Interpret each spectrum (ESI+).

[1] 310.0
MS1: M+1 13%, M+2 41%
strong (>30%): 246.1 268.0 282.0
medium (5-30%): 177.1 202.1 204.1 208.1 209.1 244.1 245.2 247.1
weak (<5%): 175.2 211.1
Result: Likely inorganic or metal-containing ion. A better scan would help confirm this. (p = 0.78). Observed at 4.6 min. CE 35.

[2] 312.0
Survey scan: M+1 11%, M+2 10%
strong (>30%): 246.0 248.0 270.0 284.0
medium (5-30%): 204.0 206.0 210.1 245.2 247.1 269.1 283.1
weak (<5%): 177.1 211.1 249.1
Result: Likely inorganic or metal-containing ion. A better scan would help confirm this. (p = 0.78). Observed at 4.6 min. CE 35.

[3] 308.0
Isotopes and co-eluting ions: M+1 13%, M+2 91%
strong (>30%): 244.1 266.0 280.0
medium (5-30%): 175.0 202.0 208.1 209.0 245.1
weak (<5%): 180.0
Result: Likely inorganic or metal-containing ion. A better scan would help confirm this. (p = 0.78). Observed at 4.6 min. CE 35.

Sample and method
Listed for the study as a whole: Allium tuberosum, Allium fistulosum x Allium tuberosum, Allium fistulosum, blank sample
Instrument: LTQ-FT (Thermo Fisher Scientific)
This injection: cultivar: Nissatonegi; organism: Allium fistulosum; tissue: leaf
Title: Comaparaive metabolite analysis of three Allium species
